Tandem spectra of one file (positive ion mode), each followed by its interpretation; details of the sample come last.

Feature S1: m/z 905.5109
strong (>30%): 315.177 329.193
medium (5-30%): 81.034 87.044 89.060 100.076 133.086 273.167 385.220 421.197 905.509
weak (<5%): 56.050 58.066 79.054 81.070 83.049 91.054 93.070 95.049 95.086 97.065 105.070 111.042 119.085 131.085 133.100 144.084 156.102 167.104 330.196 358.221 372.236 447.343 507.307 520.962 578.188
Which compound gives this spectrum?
By mass alone: 89.060 C4H9O2+, 87.044 C4H7O2+, 81.034 C5H5O+. Often a marker: 89.060 (polyethylene glycol unit); isomers are possible. It comes off at 5.2 min.

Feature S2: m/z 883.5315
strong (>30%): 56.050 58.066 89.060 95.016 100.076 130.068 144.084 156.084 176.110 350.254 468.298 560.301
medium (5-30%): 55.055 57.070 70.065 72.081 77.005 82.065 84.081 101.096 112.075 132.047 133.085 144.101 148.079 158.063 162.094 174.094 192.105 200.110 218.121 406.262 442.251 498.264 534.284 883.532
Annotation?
By mass alone: 101.096 C6H13O+, 89.060 C4H9O2+, 84.081 C5H10N+, 82.065 C5H8N+, 72.081 C4H10N+, 70.065 C4H8N+, 58.066 C3H8N+, 57.070 C4H9+, 56.050 C3H6N+, 55.055 C4H7+. Often a marker: 89.060 (polyethylene glycol unit); isomers are possible. It comes off at 5.2 min.

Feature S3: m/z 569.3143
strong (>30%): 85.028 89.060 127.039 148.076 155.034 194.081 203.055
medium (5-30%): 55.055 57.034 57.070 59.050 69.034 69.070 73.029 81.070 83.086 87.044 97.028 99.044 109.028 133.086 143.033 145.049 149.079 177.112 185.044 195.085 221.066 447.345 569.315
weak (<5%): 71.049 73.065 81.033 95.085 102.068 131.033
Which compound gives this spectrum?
By mass alone: 99.044 C5H7O2+, 89.060 C4H9O2+, 87.044 C4H7O2+, 85.028 C4H5O2+, 83.086 C6H11+, 81.070 C6H9+, 73.029 C3H5O2+, 69.070 C5H9+, 69.034 C4H5O+, 59.050 C3H7O+, 57.070 C4H9+, 57.034 C3H5O+, 55.055 C4H7+. Often a marker: 89.060 (polyethylene glycol unit); isomers are possible. It comes off at 5.2 min.

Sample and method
Organism: Homo sapiens
MS platform: Q Exactive
Study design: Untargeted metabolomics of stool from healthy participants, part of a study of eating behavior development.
Method: C18 RP-UHPLC, Q Exactive, positive mode
Clinical group: healthy
Extract: ethanol-water (9:1)
Material: stool
Data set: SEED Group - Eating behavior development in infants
Keywords: Metabolomics
